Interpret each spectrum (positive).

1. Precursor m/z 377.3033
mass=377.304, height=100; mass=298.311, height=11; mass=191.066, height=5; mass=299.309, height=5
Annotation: The ion is C22H42NaO3+. This ion alone may not settle the call. tR 5.0 min.

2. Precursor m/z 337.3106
mass=245.227, height=100; mass=147.116, height=93 "C11H15+"; mass=161.132, height=72 "C12H17+"; mass=263.237, height=47 "C18H31O+ (loss of C4H10O)"; mass=175.148, height=46 "C13H19+"; mass=149.132, height=41 "C11H17+"; mass=163.147, height=41 "C12H19+"; mass=189.164, height=29;
mass=151.112, height=27 "C10H15O+"; mass=165.128, height=25 "C11H17O+"; mass=221.226, height=19 "C16H29+"; mass=165.165, height=16; mass=179.143, height=16 "C12H19O+"; mass=148.121, height=15; mass=151.148, height=15 "C11H19+"; mass=179.178, height=15;
mass=246.230, height=14; mass=219.210, height=14; mass=167.142, height=13 "C11H19O+"; mass=181.158, height=13 "C12H21O+"; mass=177.164, height=11 "C13H21+"; mass=193.159, height=11 "C13H21O+"; mass=203.179, height=11; mass=162.136, height=11;
mass=207.174, height=10 "C14H23O+"; mass=264.241, height=9; mass=150.136, height=8; mass=153.127, height=8 "C10H17O+"; mass=190.166, height=7; mass=164.154, height=6; mass=176.154, height=6; mass=204.181, height=6;
mass=205.194, height=5; mass=221.194, height=4; mass=195.175, height=4; mass=166.132, height=4
Annotation: Ion C22H41O2+, likely [M+H]+ of C22H40O2; structure open. tR 5.0 min.

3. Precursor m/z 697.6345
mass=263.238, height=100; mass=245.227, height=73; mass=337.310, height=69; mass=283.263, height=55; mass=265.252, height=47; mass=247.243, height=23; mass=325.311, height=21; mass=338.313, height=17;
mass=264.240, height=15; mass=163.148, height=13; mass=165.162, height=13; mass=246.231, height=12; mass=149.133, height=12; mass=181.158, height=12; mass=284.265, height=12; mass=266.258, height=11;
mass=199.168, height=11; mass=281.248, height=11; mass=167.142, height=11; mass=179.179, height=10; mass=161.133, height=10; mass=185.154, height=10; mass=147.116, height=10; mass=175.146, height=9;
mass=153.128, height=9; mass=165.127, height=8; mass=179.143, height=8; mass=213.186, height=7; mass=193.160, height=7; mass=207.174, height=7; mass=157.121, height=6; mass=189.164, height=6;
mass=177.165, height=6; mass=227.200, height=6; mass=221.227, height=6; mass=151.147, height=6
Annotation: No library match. Formula candidates: C43H85O6+ (46% of fragment height). If right, neutral C43H84O6, [M+H]+. Under C43H85O6+: fragment formulas: 337.310 C22H41O2+, 325.311 C21H41O2+, 283.263 C18H35O2+, 281.248 C18H33O2+, 265.252 C18H33O+, 263.238 C18H31O+, 245.227 C18H29+, 227.200 C14H27O2+, 221.227 C16H29+, 207.174 C14H23O+, 199.168 C12H23O2+, 189.164 C14H21+, 185.154 C11H21O2+, 181.158 C12H21O+, 179.179 C13H23+, 179.143 C12H19O+, 167.142 C11H19O+, 165.127 C11H17O+, 163.148 C12H19+, 161.133 C12H17+, 153.128 C10H17O+, 151.147 C11H19+, 149.133 C11H17+, 147.116 C11H15+. tR 5.0 min.

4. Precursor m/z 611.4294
mass=611.425, height=100 "C36H60NaO6+ (precursor)"; mass=413.265, height=70 "C24H38NaO4+"; mass=414.268, height=18; mass=267.120, height=14 "C12H20NaO5+"; mass=431.275, height=14; mass=609.384, height=11; mass=269.133, height=10; mass=357.267, height=10;
mass=251.126, height=8 "C12H20NaO4+"; mass=197.076, height=6; mass=325.198, height=6 "C16H30NaO5+"; mass=209.081, height=5 "C11H13O4+"; mass=271.113, height=5; mass=265.105, height=5 "C12H18NaO5+"; mass=268.126, height=5; mass=609.302, height=4;
mass=237.149, height=4 "C14H21O3+"
Annotation: [M+Na]+ of C36H60O6; probably C=CCCCCCCCCCC(=O)OC1CCC2(C)C(C1)CC(O)C1C2CC(O)C2(C)C(C(C)CCC(=O)O)CCC12 or a near isomer. A better scan would help confirm this. tR 4.9 min.
Chance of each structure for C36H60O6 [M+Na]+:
- C=CCCCCCCCCCC(=O)OC1CCC2(C)C(C1)CC(O)C1C2CC(O)C2(C)C(C(C)CCC(=O)O)CCC12, p=0.38
- CCC(C)(C)C(=O)OC1CCC2(C)C(C1)CC(O)C1C2CC(O)C2(C)C(C(C)CCC(=O)OC(C)(C)C3CC3)CCC12, p=0.05
- none of these, p=0.57

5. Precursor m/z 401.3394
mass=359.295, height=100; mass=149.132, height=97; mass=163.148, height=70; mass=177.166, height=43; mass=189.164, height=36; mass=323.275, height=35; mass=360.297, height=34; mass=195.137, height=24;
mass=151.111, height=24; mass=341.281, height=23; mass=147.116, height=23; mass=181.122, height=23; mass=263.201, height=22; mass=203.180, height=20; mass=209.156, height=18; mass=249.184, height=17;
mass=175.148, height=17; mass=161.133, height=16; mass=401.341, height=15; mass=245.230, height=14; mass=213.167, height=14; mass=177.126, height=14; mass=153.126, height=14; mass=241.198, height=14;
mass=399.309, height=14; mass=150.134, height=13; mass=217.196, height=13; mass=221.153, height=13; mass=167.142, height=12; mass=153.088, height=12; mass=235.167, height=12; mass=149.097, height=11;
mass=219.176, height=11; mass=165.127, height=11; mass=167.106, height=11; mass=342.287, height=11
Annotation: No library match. No confident formula. By mass alone: 165.127 C11H17O+, 163.148 C12H19+, 161.133 C12H17+, 149.132 C11H17+. tR 5.1 min.

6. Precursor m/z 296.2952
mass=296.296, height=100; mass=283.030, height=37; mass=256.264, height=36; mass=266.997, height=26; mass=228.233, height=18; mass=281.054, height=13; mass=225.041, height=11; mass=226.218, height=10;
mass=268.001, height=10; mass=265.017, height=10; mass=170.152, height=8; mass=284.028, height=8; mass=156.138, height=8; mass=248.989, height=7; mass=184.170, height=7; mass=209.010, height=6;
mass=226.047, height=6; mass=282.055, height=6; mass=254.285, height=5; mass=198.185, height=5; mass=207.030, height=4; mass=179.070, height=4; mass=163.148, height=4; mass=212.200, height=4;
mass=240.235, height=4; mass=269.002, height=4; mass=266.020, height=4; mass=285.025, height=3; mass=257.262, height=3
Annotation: Ion formula probably C19H38NO+. A better scan would help confirm this. tR 4.9 min.

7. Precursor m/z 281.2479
mass=147.117, height=100 "C11H15+"; mass=161.133, height=74; mass=228.231, height=67; mass=245.226, height=47 "C18H29+ (loss of 2 H2O)"; mass=149.133, height=43 "C11H17+"; mass=151.112, height=42 "C10H15O+"; mass=175.147, height=40; mass=189.164, height=29;
mass=163.148, height=24 "C12H19+"; mass=211.134, height=23; mass=151.148, height=21 "C11H19+"; mass=263.236, height=16 "C18H31O+ (loss of H2O)"; mass=219.210, height=16 "C16H27+ (loss of C2H6O2)"; mass=203.180, height=16 "C15H23+ (loss of C3H10O2)"; mass=221.228, height=15; mass=165.161, height=15;
mass=181.159, height=15 "C12H21O+"; mass=165.127, height=14 "C11H17O+"; mass=179.177, height=13; mass=148.120, height=11; mass=153.125, height=11; mass=210.128, height=10; mass=176.150, height=10; mass=162.134, height=8;
mass=145.101, height=7 "C11H13+"; mass=177.166, height=7; mass=179.143, height=7 "C12H19O+"; mass=207.173, height=7; mass=221.193, height=7; mass=173.134, height=7; mass=191.184, height=6; mass=246.228, height=5;
mass=167.143, height=5 "C11H19O+"; mass=193.160, height=5; mass=169.095, height=4; mass=204.183, height=4
Annotation: Ion C18H33O2+, likely [M+H]+ of C18H32O2; structure open. tR 4.6 min.

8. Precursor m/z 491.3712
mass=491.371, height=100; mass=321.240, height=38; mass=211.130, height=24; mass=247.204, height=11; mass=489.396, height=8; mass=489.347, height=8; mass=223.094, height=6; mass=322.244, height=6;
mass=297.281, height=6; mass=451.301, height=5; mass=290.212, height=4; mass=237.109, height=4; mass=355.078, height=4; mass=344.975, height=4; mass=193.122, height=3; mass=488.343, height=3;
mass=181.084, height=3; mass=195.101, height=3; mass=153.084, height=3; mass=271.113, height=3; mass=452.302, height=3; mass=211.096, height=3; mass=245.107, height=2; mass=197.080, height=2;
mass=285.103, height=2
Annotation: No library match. No confident formula. tR 5.1 min.

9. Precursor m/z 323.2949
mass=147.117, height=100 "C11H15+"; mass=161.132, height=90 "C12H17+"; mass=245.226, height=78 "C18H29+ (loss of C3H10O2)"; mass=175.147, height=38 "C13H19+"; mass=149.132, height=37 "C11H17+"; mass=151.112, height=37 "C10H15O+"; mass=163.148, height=35 "C12H19+"; mass=165.128, height=33 "C11H17O+";
mass=263.237, height=32 "C18H31O+ (loss of C3H8O)"; mass=189.164, height=29; mass=179.142, height=20; mass=151.149, height=19 "C11H19+"; mass=219.211, height=14 "C16H27+"; mass=165.164, height=13 "C12H21+"; mass=246.230, height=12; mass=148.119, height=12;
mass=179.179, height=12 "C13H23+"; mass=203.180, height=11; mass=193.158, height=11 "C13H21O+"; mass=177.163, height=11 "C13H21+"; mass=221.227, height=11; mass=167.144, height=10; mass=153.128, height=10 "C10H17O+"; mass=162.135, height=9;
mass=264.240, height=9; mass=181.158, height=8; mass=207.175, height=7 "C14H23O+"; mass=164.151, height=6; mass=176.151, height=5; mass=205.196, height=5; mass=145.102, height=4; mass=150.135, height=4;
mass=195.172, height=4; mass=166.129, height=4; mass=204.181, height=4; mass=217.194, height=4
Annotation: A weak lead: FA 18:2 ester of isopropanol, C21H38O2, [M+H]+. tR 4.6 min.

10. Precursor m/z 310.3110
mass=228.232, height=100 "C14H30NO+ (loss of C6H10)"; mass=310.312, height=14 "C20H40NO+ (precursor)"; mass=229.235, height=12
Annotation: Ion C20H40NO+, likely [M+H]+ of C20H39NO; structure open. tR 4.9 min.
Chance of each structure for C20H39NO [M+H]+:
- N-cyclohexyltetradecanamide, CCCCCCCCCCCCCC(=O)NC1CCCCC1, p=0.21
- none of these, p=0.79

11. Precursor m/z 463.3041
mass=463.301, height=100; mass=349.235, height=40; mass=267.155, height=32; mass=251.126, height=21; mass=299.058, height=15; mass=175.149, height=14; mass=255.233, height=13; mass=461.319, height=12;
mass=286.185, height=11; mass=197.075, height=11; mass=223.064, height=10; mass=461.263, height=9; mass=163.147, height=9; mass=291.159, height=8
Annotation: The ion is C25H44NaO6+. A better scan would help confirm this. tR 4.9 min.

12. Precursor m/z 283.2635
mass=149.132, height=100 "C11H17+"; mass=163.149, height=55; mass=177.163, height=44; mass=153.128, height=38 "C10H17O+"; mass=247.242, height=28 "C18H31+ (loss of 2 H2O)"; mass=191.180, height=22; mass=205.195, height=16 "C15H25+ (loss of C3H10O2)"; mass=150.134, height=12;
mass=165.159, height=9; mass=167.143, height=9 "C11H19O+"; mass=189.163, height=9; mass=265.255, height=8; mass=147.118, height=8; mass=195.175, height=8 "C13H23O+ (loss of C5H12O)"; mass=248.243, height=7; mass=164.149, height=7;
mass=181.158, height=6 "C12H21O+"; mass=209.189, height=6; mass=172.179, height=6; mass=192.179, height=6; mass=151.112, height=5 "C10H15O+"
Annotation: Ion C18H35O2+, likely [M+H]+ of C18H34O2; structure open. A better scan would help confirm this. tR 5.0 min.
Chance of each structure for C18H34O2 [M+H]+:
- CC(CCCC(C)(C)O)C1CCC2C(O)CCCC12C, p=0.12
- none of these, p=0.88

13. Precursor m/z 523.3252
mass=523.325, height=100 "C27H48NaO8+ (precursor)"; mass=463.304, height=72 "C25H44NaO6+ (loss of C2H4O2)"; mass=269.136, height=32 "C12H22NaO5+"; mass=464.305, height=21; mass=381.301, height=18; mass=365.267, height=16; mass=403.282, height=13 "C23H40NaO4+"; mass=159.065, height=6 "C7H11O4+";
mass=391.280, height=5; mass=155.068, height=5 "C6H12NaO3+"; mass=382.302, height=4; mass=270.142, height=3; mass=181.047, height=3 "C7H10NaO4+"; mass=404.285, height=3; mass=366.270, height=3; mass=465.307, height=2
Annotation: Tentatively 2,3-diacetyloxypropyl 12-acetyloxyoctadecanoate, CCCCCCC(CCCCCCCCCCC(=O)OCC(COC(C)=O)OC(C)=O)OC(C)=O or a related isomer (C27H48O8, [M+Na]+). tR 5.1 min.
Chance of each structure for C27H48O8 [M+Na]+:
- 2,3-diacetyloxypropyl 12-acetyloxyoctadecanoate, CCCCCCC(CCCCCCCCCCC(=O)OCC(COC(C)=O)OC(C)=O)OC(C)=O, p=0.37
- 1,3-diacetyloxypropan-2-yl 12-acetyloxyoctadecanoate, CCCCCCC(CCCCCCCCCCC(=O)OC(COC(C)=O)COC(C)=O)OC(C)=O, p=0.07
- CCCCCCCC(CCCCCCCCCC(=O)OCC(COC(C)=O)OC(C)=O)OC(C)=O, p=0.06
- 2,3-diacetyloxypropyl 3-acetyloxyoctadecanoate, CCCCCCCCCCCCCCCC(CC(=O)OCC(COC(C)=O)OC(C)=O)OC(C)=O, p=0.03
- none of these, p=0.47

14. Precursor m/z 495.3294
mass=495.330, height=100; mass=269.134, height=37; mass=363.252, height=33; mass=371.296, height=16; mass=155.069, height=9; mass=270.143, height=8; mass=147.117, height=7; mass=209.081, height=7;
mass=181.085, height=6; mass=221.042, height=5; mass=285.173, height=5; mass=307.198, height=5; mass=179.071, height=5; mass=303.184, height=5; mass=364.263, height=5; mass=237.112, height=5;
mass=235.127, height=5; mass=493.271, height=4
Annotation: Ion formula probably C26H48NaO7+. A better scan would help confirm this. tR 4.9 min.

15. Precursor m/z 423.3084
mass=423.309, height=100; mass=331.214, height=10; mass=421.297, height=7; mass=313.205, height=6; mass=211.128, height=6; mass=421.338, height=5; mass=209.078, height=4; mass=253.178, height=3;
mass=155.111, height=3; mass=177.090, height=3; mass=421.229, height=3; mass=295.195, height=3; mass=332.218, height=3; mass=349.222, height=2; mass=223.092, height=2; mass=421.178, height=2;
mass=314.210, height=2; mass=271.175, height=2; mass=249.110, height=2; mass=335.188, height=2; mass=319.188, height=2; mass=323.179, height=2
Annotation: Ion formula probably C23H44NaO5+. A better scan would help confirm this. tR 4.7 min.

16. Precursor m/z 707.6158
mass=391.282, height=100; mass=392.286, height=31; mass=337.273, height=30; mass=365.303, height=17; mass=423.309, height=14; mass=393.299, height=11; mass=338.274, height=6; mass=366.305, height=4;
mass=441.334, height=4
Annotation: Ion formula probably C42H84NaO6+. This ion alone may not settle the call. tR 5.1 min.

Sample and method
MS platform: maXis
Preparation in this study: Chemically synthesized acyl ester mixtures; LC-MS/MS on Bruker maXis HD Q-ToF, Kinetex polar C18 column, water/acetonitrile with 0.1% formic acid gradient, positive mode.
Run details: run type: standard; method: LC-MS/MS, maXis Q-ToF, positive mode; material: synthetic acyl ester mixture with fatty acid C14:0
Project: Synthetic mixtures of acyl esters
Tags: acyl esters, lipid
Repository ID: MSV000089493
